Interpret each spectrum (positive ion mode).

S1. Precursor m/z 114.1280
53.003, 92 / 55.055, 100 "C4H7+ (loss of C3H9N)" / 56.050, 96 "C3H6N+ (loss of C4H10)" / 56.058, 122 / 64.048, 58 / 69.071, 81 "C5H9+ (loss of C2H7N)" / 70.066, 553 "C4H8N+ (loss of C3H8)" / 70.074, 127 / 71.086, 999 "C5H11+ (loss of C2H5N)" / 74.097, 140 "C4H12N+ (loss of C3H4)" / 98.097, 276 "C6H12N+ (loss of CH4)" / 98.104, 62
Which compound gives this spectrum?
Ion formula probably C7H16N+. Estimated probability 0.67. Eluted at 1797 s.

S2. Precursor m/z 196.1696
81.071, 7 "C6H9+ (loss of C6H13NO)" / 83.086, 5 "C6H11+ (loss of C6H11NO)" / 84.045, 6 "C4H6NO+ (loss of C8H16)" / 196.170, 999 "C12H22NO+ precursor"
Which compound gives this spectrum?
Likely formula C12H21NO ([M+H]+, ion C12H22NO+). Estimated probability 0.82. Eluted at 1796 s.

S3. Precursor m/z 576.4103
57.071, 631 "C4H9+ (piece *C(C)(C)C)" / 87.045, 126 "C4H7O2+" / 89.060, 999 "C4H9O2+ (piece *CCOCCO)" / 90.064, 42 / 121.065, 178 "C8H9O+" / 133.086, 415 "C6H13O3+ (piece *CCOCCOCCO)" / 134.089, 30 / 147.081, 80 "C10H11O+" / 165.091, 133 "C10H13O2+" / 177.112, 61 "C8H17O4+ (piece *CCOCCOCCOCCO)" / 233.190, 144 "C16H25O+ (piece *CCOc1ccc(C(C)(C)CC(C)(C)C)cc1)" / 277.216, 143 "C18H29O2+ (piece *CCOCCOc1ccc(C(C)(C)CC(C)(C)C)cc1)" / 278.220, 37
Which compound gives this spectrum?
Likely Anapoe-X-114, CC(C)(C)CC(C)(C)c1ccc(OCCOCCOCCOCCOCCOCCOCCOCCO)cc1 (C30H54O9, [M+NH4]+). Likely class: Benzene and substituted derivatives. Estimated probability 0.72. Eluted at 1797 s.
Ranked candidates for C30H54O9 [M+NH4]+: 0.72 Anapoe-X-114, CC(C)(C)CC(C)(C)c1ccc(OCCOCCOCCOCCOCCOCCOCCOCCO)cc1; 0.28 none of these

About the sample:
Study organism: Water
Preparation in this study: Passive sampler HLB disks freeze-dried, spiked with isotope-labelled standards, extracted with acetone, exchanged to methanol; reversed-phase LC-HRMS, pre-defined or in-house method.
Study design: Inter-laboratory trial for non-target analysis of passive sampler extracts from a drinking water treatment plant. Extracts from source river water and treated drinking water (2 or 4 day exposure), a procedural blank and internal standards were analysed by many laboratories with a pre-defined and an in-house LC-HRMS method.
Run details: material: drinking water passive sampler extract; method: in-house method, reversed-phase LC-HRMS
